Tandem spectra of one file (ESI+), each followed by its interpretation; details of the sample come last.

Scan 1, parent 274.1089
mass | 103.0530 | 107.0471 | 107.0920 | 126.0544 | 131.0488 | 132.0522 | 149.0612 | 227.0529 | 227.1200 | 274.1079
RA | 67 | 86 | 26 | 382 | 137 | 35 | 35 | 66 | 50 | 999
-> Ion formula probably C15H16NO4+. Confidence 0.60. Observed at 3.9 min.
Peak assignments: 274.1079 precursor | 149.0612 C9H9O2+ | 131.0488 C9H7O+ | 126.0544 C6H8NO2+

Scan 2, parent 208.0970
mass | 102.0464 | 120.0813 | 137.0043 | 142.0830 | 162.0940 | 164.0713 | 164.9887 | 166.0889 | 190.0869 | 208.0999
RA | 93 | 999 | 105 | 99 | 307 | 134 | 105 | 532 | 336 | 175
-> [M+H]+ of C11H13NO3, probably N-acetylphenylalanine, CC(=O)NC(Cc1ccccc1)C(=O)O. Likely class: Carboxylic acids and derivatives. Confidence 0.87. Observed at 3.9 min.
Peak assignments: 190.0869 C11H12NO2+ | 164.0713 C9H10NO2+ | 120.0813 C8H10N+ phenylalanine immonium
Structure candidates for C11H13NO3 [M+H]+, most likely first: N-acetylphenylalanine, CC(=O)NC(Cc1ccccc1)C(=O)O (0.87) | not listed (0.13)

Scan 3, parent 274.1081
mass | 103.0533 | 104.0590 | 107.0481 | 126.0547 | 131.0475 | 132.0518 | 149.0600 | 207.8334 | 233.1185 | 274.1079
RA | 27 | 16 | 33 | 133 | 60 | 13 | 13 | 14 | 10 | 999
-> C15H16NO4+; most likely C15H15NO4 as [M+H]+. No structure assigned. Confidence 0.85. Observed at 4.0 min.
Peak assignments: 274.1079 precursor | 149.0600 C9H9O2+ | 126.0547 C6H8NO2+ | 107.0481 C7H7O+ | 103.0533 C8H7+

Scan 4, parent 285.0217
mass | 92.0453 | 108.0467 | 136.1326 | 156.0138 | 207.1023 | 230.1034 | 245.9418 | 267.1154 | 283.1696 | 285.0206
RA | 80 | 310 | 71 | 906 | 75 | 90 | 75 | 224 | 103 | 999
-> The ion is C10H10ClN4O2S+. Observed at 4.0 min.

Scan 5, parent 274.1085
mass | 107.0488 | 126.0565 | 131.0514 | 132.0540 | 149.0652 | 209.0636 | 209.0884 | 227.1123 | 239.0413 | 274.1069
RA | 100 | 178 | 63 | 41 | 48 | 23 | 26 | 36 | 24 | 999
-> Ion formula probably C15H16NO4+. Observed at 4.0 min.

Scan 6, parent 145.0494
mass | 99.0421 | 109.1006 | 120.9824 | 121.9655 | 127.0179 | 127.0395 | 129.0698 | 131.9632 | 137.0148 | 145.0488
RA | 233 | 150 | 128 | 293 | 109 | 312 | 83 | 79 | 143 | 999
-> The ion is C6H9O4+. Observed at 4.0 min.

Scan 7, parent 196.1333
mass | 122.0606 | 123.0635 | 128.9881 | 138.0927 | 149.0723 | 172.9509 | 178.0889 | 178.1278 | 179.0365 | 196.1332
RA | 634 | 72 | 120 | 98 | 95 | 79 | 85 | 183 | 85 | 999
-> The ion is C11H18NO2+. Observed at 4.0 min.

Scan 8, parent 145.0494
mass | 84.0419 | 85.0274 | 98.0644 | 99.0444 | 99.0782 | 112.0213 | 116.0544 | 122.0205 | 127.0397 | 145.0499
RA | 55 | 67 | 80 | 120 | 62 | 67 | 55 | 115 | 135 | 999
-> The ion is C6H9O4+. Observed at 4.0 min.

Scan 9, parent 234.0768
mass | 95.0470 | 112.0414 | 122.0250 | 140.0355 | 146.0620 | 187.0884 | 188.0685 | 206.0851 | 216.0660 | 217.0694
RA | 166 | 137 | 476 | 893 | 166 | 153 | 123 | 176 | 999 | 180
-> C12H12NO4+; most likely C12H11NO4 as [M+H]+. No structure assigned. Confidence 0.80. Observed at 4.0 min.
Peak assignments: 216.0660 C12H10NO3+ | 140.0355 C6H6NO3+ | 122.0250 C6H4NO2+

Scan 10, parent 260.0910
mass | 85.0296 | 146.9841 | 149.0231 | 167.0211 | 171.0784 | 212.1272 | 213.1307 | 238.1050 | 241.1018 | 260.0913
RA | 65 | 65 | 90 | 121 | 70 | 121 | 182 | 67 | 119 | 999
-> Ion formula probably C12H15NNaO4+. This ion alone may not settle the call. Observed at 4.1 min.

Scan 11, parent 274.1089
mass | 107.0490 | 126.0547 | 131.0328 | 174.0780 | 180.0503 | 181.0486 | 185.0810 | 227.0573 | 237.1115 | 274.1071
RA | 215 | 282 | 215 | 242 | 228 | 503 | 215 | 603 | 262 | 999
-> Ion formula probably C15H16NO4+. Observed at 4.1 min.

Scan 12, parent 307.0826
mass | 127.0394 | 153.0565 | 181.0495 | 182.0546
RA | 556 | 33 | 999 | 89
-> C15H15O7+; most likely C15H14O7 as [M+H]+. No structure assigned. A better scan would help confirm this. Confidence 0.72. Observed at 4.1 min.
Peak assignments: 181.0495 C9H9O4+ | 127.0394 C6H7O3+

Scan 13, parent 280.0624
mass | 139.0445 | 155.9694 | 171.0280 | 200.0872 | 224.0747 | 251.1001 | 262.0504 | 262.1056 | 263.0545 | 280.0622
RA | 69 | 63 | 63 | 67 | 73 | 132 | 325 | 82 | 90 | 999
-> The ion is C11H15NNaO4S+. This ion alone may not settle the call. Observed at 4.1 min.

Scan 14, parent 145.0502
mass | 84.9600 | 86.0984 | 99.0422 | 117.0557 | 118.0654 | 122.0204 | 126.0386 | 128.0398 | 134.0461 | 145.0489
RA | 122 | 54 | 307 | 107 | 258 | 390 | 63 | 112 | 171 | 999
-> Ion formula probably C6H9O4+. Observed at 4.1 min.

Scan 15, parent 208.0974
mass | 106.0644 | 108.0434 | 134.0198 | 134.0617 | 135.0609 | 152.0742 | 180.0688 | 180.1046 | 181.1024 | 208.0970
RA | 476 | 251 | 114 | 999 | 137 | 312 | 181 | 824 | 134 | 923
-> The ion is C11H14NO3+. A better scan would help confirm this. Observed at 4.2 min.

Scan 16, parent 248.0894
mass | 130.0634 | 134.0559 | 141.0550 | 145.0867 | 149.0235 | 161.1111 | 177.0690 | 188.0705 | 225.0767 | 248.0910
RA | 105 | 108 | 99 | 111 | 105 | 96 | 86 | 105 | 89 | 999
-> Ion formula probably C11H15NNaO4+. Observed at 4.2 min.

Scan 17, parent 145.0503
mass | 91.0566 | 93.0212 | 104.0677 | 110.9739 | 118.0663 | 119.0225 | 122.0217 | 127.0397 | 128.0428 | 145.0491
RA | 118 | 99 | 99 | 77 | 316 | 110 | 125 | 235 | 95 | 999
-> Ion formula probably C6H9O4+. A better scan would help confirm this. Observed at 4.2 min.

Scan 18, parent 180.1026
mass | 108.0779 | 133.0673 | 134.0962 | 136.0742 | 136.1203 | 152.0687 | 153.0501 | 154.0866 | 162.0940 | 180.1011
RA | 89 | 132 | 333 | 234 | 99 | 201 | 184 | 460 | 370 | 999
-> C10H14NO2+; most likely C10H13NO2 as [M+H]+. No structure assigned. Observed at 4.2 min.

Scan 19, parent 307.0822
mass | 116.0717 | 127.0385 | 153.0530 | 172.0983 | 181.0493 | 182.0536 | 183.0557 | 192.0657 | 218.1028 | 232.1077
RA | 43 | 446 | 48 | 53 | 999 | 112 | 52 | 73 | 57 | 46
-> C15H15O7+; most likely C15H14O7 as [M+H]+. No structure assigned. A better scan would help confirm this. Confidence 0.74. Observed at 4.2 min.
Peak assignments: 181.0493 C9H9O4+ | 127.0385 C6H7O3+

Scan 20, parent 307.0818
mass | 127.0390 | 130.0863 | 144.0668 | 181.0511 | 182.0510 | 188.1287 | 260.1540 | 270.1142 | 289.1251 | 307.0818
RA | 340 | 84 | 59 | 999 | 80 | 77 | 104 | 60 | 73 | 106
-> Ion formula probably C15H15O7+. Confidence 0.63. Observed at 4.2 min.
Peak assignments: 307.0818 precursor | 181.0511 C9H9O4+ | 127.0390 C6H7O3+

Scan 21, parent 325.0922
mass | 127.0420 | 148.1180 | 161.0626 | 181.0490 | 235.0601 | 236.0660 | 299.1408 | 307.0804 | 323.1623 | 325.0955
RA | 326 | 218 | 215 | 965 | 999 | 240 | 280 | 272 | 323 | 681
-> Ion formula probably C15H17O8+. Observed at 4.2 min.

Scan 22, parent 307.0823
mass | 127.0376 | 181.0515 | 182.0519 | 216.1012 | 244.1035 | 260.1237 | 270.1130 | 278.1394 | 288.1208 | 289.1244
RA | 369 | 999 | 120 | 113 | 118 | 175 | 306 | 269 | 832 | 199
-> Ion formula probably C15H15O7+. Some main peaks are unassigned, so the spectrum may be mixed. Observed at 4.2 min.

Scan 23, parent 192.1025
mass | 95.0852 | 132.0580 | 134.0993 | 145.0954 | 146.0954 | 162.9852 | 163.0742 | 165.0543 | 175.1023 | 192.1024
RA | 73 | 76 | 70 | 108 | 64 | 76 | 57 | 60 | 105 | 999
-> The ion is C11H14NO2+. Observed at 4.3 min.

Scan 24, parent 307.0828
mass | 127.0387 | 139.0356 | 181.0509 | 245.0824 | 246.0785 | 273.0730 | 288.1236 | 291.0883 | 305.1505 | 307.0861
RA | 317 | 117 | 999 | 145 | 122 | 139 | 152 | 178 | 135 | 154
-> Ion formula probably C15H15O7+. Confidence 0.82. Observed at 4.3 min.
Peak assignments: 245.0824 C14H13O4+ | 181.0509 C9H9O4+ | 127.0387 C6H7O3+

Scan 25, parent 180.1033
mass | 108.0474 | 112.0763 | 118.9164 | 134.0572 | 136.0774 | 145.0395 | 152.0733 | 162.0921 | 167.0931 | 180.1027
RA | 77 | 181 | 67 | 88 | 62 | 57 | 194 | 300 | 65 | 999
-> The ion is C10H14NO2+. A better scan would help confirm this. Observed at 4.3 min.

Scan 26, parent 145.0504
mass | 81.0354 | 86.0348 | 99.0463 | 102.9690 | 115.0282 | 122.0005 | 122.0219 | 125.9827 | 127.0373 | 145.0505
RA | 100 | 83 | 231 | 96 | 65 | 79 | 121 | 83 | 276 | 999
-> Ion formula probably C6H9O4+. Observed at 4.3 min.

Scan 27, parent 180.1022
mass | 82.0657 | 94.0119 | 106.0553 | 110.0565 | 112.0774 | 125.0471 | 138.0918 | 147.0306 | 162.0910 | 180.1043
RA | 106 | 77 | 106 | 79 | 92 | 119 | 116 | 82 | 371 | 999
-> Precursor loses H2O to 162.0910, C2H2O to 138.0918. Tentative formulas, best first: C10H14NO2+ 0.75. Top candidate: [M+H]+ of C10H13NO2. Assuming C10H14NO2+: main product ions: 162.0910 C10H12NO+, 138.0918 C8H12NO+, 82.0657 C5H8N+. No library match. Observed at 4.3 min.

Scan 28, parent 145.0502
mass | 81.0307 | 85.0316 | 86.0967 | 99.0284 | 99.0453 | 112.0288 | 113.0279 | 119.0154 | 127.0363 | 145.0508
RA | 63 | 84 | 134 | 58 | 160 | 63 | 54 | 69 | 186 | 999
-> Precursor loses CH2O2 to 99.0453. Fragments with one fitting formula: 99.0453 C5H7O2+. No confident formula. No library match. Observed at 4.3 min.

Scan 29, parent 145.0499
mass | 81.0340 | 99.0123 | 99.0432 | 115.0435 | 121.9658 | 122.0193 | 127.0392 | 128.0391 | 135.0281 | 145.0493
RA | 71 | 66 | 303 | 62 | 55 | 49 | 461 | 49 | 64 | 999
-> The ion is C6H9O4+. A better scan would help confirm this. Confidence 0.92. Observed at 4.4 min.
Peak assignments: 145.0493 precursor | 127.0392 C6H7O3+ | 99.0432 C5H7O2+ | 81.0340 C5H5O+

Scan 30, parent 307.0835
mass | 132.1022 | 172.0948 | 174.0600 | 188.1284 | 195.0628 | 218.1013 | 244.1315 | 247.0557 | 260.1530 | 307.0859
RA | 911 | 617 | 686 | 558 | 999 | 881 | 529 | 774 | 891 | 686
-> Ion formula probably C15H15O7+. A better scan would help confirm this. Some main peaks are unassigned, so the spectrum may be mixed. Observed at 4.4 min.

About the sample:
Species: Mus musculus
MS platform: maXis
Treatment: saline, Streptococcus
Material: liver
Dataset: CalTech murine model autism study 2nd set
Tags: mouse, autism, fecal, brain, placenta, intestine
